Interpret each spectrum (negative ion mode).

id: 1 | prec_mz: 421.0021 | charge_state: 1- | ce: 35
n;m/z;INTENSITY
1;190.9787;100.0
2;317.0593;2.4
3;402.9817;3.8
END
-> Likely inorganic or metal-containing ion. Estimated probability 0.65. RT 938 s.

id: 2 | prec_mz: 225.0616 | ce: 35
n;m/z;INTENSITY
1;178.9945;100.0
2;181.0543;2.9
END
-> Best ion formula, uncertain: C7H13O8-. This ion alone may not settle the call. Some main peaks are unassigned, so the spectrum may be mixed. RT 939 s.

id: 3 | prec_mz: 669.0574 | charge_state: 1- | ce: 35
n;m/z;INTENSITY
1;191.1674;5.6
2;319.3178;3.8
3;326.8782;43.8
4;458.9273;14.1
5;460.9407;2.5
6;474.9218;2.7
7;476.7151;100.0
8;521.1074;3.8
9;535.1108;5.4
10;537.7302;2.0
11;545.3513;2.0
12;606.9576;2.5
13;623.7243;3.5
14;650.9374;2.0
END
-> Likely inorganic or metal-containing ion. Estimated probability 0.65. RT 944 s.

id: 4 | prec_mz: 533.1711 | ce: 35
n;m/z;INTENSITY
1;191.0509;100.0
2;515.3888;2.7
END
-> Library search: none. Tentative formulas, best first: C32H25N2O6- (score 0.14, explains 57%). The spectrum may be mixed. RT 957 s.

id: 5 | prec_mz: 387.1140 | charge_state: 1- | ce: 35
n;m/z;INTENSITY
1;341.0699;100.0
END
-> Best ion formula, uncertain: C13H23O13-. This ion alone may not settle the call. RT 965 s.

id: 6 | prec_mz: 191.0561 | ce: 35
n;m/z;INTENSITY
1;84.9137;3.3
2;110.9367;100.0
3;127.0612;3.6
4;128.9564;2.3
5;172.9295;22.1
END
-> Best ion formula, uncertain: C7H11O6-. A better scan would help confirm this. Some main peaks are unassigned, so the spectrum may be mixed. The spectrum may be mixed. RT 969 s.

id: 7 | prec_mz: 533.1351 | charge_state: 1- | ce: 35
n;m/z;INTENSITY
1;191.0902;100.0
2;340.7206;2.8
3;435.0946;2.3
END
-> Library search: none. Tentative formulas, best first: C22H29O13S- (score 0.25, explains 65%). RT 970 s.

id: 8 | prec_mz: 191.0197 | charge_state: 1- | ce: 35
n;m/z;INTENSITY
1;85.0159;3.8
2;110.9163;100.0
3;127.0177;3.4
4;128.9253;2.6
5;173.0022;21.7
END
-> Best ion formula, uncertain: C6H7O7-. Some main peaks are unassigned, so the spectrum may be mixed. The spectrum may be mixed. RT 971 s.

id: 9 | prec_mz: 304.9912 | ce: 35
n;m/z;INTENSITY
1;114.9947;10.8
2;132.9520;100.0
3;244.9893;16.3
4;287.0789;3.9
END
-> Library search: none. Tentative formulas, best first: C11H11Cl2N2O2S- (score 0.12, explains 69%). RT 984 s.

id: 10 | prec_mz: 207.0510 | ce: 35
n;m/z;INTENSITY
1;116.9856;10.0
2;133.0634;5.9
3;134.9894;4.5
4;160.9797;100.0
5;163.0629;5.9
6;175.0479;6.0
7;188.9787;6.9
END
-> Best ion formula, uncertain: C7H11O7-. A better scan would help confirm this. Some main peaks are unassigned, so the spectrum may be mixed. The spectrum may be mixed. RT 988 s.

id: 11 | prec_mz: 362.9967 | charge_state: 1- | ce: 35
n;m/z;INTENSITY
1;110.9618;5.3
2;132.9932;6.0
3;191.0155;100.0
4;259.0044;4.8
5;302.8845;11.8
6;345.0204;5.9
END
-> Likely inorganic or metal-containing ion. A better scan would help confirm this. Estimated probability 0.78. RT 990 s.

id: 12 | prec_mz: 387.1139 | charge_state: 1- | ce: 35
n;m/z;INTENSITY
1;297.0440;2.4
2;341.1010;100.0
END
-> Best ion formula, uncertain: C13H23O13-. A better scan would help confirm this. Some main peaks are unassigned, so the spectrum may be mixed. RT 998 s.

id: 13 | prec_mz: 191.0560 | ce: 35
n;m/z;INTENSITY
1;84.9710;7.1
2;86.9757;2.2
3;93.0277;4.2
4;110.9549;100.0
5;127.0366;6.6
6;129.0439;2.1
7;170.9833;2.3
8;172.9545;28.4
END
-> Best ion formula, uncertain: C7H11O6-. A better scan would help confirm this. Some main peaks are unassigned, so the spectrum may be mixed. The spectrum may be mixed. RT 1002 s.

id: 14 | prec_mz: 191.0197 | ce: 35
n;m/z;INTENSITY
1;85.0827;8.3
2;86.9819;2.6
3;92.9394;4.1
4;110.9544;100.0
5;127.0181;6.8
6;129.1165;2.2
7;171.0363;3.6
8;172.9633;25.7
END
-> Likely inorganic or metal-containing ion. Estimated probability 0.80. The spectrum may be mixed. RT 1006 s.

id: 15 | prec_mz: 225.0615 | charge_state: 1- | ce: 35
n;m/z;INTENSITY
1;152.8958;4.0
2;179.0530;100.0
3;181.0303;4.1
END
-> Composition C7H13O8-; not identified further. RT 1012 s.

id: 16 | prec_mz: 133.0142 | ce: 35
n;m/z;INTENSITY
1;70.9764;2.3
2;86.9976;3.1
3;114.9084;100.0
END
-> Best ion formula, uncertain: C4H5O5-. Some main peaks are unassigned, so the spectrum may be mixed. RT 1012 s.

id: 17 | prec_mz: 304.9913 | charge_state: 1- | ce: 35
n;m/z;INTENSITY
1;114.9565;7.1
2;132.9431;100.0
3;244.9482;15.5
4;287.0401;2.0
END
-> Likely inorganic or metal-containing ion. Estimated probability 0.65. RT 1017 s.

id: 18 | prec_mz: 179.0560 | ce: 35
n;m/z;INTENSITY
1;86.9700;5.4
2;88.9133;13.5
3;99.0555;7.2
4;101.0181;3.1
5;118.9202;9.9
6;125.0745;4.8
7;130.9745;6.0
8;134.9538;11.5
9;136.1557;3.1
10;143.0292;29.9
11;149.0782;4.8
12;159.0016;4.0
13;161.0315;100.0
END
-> Best ion formula, uncertain: C6H11O6-. Some main peaks are unassigned, so the spectrum may be mixed. RT 1018 s.

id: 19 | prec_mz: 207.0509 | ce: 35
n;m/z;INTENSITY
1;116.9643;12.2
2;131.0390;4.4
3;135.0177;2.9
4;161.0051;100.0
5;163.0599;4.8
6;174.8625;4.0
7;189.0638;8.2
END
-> Best ion formula, uncertain: C7H11O7-. A better scan would help confirm this. Some main peaks are unassigned, so the spectrum may be mixed. RT 1023 s.

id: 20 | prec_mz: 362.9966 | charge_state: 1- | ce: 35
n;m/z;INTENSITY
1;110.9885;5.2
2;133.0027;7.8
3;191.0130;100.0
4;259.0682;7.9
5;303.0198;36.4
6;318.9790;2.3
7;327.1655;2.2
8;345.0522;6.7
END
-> Likely inorganic or metal-containing ion. A better scan would help confirm this. Estimated probability 0.78. RT 1026 s.

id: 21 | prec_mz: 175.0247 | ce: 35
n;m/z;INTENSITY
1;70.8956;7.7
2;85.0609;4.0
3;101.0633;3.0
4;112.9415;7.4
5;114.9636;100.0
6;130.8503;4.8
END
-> Best ion formula, uncertain: C6H7O6-. A better scan would help confirm this. Some main peaks are unassigned, so the spectrum may be mixed. RT 1026 s.

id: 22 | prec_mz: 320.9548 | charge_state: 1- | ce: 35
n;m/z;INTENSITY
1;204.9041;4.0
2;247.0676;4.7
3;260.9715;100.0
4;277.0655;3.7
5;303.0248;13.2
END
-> Likely inorganic or metal-containing ion. Estimated probability 0.65. RT 1028 s.

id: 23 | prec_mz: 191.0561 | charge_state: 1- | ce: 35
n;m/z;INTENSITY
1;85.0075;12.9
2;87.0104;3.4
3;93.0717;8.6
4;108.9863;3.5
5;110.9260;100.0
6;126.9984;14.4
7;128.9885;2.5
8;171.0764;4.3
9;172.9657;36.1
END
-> Best ion formula, uncertain: C7H11O6-. Some main peaks are unassigned, so the spectrum may be mixed. The spectrum may be mixed. RT 1035 s.

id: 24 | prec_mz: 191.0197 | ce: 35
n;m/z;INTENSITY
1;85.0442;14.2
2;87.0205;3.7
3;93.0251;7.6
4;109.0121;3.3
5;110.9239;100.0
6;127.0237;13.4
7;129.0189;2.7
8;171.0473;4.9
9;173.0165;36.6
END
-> Best ion formula, uncertain: C6H7O7-. A better scan would help confirm this. Some main peaks are unassigned, so the spectrum may be mixed. The spectrum may be mixed. RT 1040 s.

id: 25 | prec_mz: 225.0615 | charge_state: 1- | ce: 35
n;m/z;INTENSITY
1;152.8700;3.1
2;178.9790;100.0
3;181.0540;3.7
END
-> Composition C7H13O8-; not identified further. A better scan would help confirm this. Some main peaks are unassigned, so the spectrum may be mixed. RT 1046 s.

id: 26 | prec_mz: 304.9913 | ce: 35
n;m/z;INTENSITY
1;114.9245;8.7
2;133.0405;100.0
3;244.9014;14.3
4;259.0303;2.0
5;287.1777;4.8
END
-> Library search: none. Tentative formulas, best first: C9H9N2O6S2- (score 0.12, explains 44%). RT 1052 s.

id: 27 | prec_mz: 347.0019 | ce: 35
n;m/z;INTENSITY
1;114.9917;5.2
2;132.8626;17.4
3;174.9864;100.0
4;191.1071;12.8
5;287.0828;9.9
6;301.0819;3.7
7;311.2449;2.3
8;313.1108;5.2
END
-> Likely inorganic or metal-containing ion. A better scan would help confirm this. Estimated probability 0.78. RT 1059 s.

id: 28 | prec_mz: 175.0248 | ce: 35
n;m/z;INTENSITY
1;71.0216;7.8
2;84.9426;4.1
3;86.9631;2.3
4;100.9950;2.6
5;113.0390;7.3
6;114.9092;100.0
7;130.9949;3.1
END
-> Best ion formula, uncertain: C6H7O6-. A better scan would help confirm this. Some main peaks are unassigned, so the spectrum may be mixed. The spectrum may be mixed. RT 1061 s.

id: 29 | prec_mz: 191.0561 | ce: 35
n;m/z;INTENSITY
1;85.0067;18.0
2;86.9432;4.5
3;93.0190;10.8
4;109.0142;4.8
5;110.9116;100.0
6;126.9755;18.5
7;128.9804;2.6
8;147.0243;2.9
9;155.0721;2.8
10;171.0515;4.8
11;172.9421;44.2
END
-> Best ion formula, uncertain: C7H11O6-. Some main peaks are unassigned, so the spectrum may be mixed. The spectrum may be mixed. RT 1070 s.

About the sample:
Listed for the study as a whole: Petroselinum crispum, blank sample
MS platform: LTQ-FT (Thermo Fisher Scientific)
This injection: cultivar: Paramount; tissue: shoot; treatment: greenhouse grown, 15N labeled; organism: Petroselinum crispum
Study: LC-MS analysis of parsley
